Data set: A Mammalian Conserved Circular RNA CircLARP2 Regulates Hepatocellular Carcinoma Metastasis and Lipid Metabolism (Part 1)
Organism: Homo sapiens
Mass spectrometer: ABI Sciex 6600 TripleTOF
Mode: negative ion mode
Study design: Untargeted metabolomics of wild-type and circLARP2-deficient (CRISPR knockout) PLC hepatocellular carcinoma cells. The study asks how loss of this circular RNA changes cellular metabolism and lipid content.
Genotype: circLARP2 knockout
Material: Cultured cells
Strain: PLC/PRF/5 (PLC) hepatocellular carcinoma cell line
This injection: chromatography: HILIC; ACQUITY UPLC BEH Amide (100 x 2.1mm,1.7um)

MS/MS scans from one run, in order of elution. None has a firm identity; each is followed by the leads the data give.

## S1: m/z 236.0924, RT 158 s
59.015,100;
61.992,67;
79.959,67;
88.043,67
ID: The ion is C12H14NO4-. A better scan would help confirm this. Much of the strong signal is not assigned to this ion.

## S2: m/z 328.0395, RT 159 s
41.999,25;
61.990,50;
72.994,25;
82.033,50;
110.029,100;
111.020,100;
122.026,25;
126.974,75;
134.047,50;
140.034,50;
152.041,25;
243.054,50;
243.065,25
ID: Formula candidates: C15H10N3O4S-, score 0.64. Assuming C15H10N3O4S-: main product ions: 122.026 C6H4NO2-, 111.020 C4H3N2O2-, 72.994 C2HO3-, 41.999 CNO-.

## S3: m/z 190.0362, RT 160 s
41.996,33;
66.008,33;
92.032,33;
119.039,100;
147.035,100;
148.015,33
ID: Best ion formula, uncertain: C7H4N5O2-. This spectrum alone may not be enough to confirm it. Much of the strong signal is not assigned to this ion.

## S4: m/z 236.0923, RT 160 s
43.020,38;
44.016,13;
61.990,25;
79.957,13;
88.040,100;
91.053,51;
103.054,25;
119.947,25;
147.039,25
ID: The ion is C12H14NO4-. A better scan would help confirm this.
Peak assignments: 43.020: C2H3O- | 88.040: C3H6NO2- | 103.054: C8H7-

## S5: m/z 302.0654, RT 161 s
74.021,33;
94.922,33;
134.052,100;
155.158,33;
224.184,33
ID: Best ion formula, uncertain: C10H13ClN5O4-. This ion alone may not settle the call. Much of the strong signal is not assigned to this ion.

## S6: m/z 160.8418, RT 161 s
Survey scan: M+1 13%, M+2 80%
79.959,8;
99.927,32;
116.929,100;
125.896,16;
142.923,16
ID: Likely inorganic or metal-containing ion. A better scan would help confirm this.

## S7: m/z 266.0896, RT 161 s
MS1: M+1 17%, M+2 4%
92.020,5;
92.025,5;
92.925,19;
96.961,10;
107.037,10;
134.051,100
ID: The ion is C10H12N5O4-. A better scan would help confirm this. Much of the strong signal is not assigned to this ion.

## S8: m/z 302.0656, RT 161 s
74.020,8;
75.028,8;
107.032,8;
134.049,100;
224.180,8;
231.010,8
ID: [M+Cl]- of C10H13N5O4, probably Adenosine, Nc1ncnc2c1ncn2C1OC(CO)C(O)C1O.
Candidates for C10H13N5O4 [M+Cl]-, with the chance of each: 0.80 Adenosine, Nc1ncnc2c1ncn2C1OC(CO)C(O)C1O | 0.20 none of these
Peak assignments: 134.049: C4H9ClN3-

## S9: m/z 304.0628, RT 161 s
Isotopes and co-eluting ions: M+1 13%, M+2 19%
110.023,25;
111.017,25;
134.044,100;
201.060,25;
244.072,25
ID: [M+Cl]- of C10H13N5O4, probably Adenosine, Nc1ncnc2c1ncn2C1OC(CO)C(O)C1O. The selected precursor is its M+2 isotope peak.

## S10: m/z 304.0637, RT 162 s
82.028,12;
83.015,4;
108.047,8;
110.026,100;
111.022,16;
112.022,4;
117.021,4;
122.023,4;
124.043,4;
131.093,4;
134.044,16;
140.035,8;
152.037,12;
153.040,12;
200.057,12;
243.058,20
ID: [M+Cl]- of C10H13N5O4; best candidate, uncertain: Adenosine, Nc1ncnc2c1ncn2C1OC(CO)C(O)C1O. The selected precursor is its M+2 isotope peak.

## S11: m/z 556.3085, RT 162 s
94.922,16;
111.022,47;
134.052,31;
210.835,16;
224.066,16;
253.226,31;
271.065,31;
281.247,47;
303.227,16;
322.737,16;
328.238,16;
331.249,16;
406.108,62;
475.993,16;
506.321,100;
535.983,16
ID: Best ion formula, uncertain: C26H48NNaO8P-. This ion alone may not settle the call. Much of the strong signal is not assigned to this ion. The spectrum may be mixed.

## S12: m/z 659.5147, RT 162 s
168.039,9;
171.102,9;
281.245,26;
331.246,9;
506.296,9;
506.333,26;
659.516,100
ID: Best ion formula, uncertain: C36H72N2O6P-. A better scan would help confirm this.

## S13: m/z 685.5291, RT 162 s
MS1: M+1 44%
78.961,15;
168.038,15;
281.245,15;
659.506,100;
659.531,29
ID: Best ion formula, uncertain: C38H74N2O6P-. A better scan would help confirm this.
Peak assignments: 659.506: C36H72N2O6P-

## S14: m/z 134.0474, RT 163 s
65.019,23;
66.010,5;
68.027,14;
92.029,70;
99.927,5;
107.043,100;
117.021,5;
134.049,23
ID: The ion is C5H4N5-. A better scan would help confirm this. Much of the strong signal is not assigned to this ion.

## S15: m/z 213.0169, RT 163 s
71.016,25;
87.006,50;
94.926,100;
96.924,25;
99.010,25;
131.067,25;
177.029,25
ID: Low-mass fragments fit 99.010 C4H3O3-, 71.016 C3H3O2-.

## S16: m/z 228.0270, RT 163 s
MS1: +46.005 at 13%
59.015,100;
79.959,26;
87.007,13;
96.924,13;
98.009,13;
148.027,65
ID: Losses from the precursor: C2H8NO4P to 87.007. Low-mass fragments fit 87.007 C3H3O3-, 59.015 C2H3O2-. Formula candidates: C7H6N3O6-, score 0.34.

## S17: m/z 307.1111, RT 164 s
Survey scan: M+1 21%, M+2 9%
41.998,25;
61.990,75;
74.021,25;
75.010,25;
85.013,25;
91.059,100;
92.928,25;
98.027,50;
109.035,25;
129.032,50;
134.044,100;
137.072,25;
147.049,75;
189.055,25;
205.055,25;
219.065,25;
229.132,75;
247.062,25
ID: The ion is C15H19N2O3S-. A better scan would help confirm this.
Peak assignments: 41.998: CNO- | 75.010: C2H3O3- | 85.013: C4H5S- | 91.059: C4H11S- | 137.072: C7H9N2O- | 147.049: C6H11O2S- | 189.055: C11H9O3-

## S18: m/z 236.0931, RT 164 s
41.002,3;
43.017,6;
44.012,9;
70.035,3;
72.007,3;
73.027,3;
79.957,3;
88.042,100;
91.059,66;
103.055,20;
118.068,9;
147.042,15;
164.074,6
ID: Likely formula C12H15NO4 ([M-H]-, ion C12H14NO4-). A better scan would help confirm this.
Candidates for C12H15NO4 [M-H]-, with the chance of each: 0.14 N-lactoyl-phenylalanine, CC(O)C(=O)NC(Cc1ccccc1)C(=O)O | 0.05 2-[(2-methoxyacetyl)amino]-3-phenylpropanoic acid, COCC(=O)NC(Cc1ccccc1)C(=O)O | 0.81 none of these
Peak assignments: 44.012: CH2NO- | 88.042: C3H6NO2- | 103.055: C8H7- | 118.068: C8H8N-

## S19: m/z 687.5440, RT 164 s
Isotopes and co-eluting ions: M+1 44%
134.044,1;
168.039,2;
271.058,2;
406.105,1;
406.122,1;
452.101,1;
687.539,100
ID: Best ion formula, uncertain: C38H76N2O6P-.
